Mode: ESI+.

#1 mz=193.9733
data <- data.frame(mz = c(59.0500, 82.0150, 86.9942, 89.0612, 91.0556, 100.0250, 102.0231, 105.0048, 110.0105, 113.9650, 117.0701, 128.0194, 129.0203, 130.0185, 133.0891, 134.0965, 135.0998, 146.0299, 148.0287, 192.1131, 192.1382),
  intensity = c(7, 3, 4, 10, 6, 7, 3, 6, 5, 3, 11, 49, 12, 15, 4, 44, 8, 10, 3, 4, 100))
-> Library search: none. No formula scored well. Retention time: 3.0 min.

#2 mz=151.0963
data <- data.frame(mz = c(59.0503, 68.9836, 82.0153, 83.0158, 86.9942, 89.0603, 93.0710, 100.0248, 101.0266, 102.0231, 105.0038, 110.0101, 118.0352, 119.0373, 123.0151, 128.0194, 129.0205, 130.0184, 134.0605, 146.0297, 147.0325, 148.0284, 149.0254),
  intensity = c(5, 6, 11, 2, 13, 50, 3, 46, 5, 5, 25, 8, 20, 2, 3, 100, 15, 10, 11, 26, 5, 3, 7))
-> Ion formula C6H15O4+; adduct and structure open. Some main peaks are unassigned, so the spectrum may be mixed. Retention time: 3.0 min.

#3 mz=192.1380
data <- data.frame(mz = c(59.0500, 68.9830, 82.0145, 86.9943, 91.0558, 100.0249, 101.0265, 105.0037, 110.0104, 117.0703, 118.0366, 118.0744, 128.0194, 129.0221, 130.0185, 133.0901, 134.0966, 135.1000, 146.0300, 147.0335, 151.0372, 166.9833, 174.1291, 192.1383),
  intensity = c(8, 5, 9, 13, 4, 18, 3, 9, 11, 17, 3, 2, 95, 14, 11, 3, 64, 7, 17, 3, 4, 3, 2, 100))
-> Ion formula C12H18NO+; adduct and structure open. A better scan would help confirm this. Retention time: 3.0 min.

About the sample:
Organism listed for the study: Law enforcement seizures, Powder
Material: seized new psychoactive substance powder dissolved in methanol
Extract: methanol
Dataset: 42 New psychoactive substances investigated on Q-Exactive and Xevo G2-S QTOF
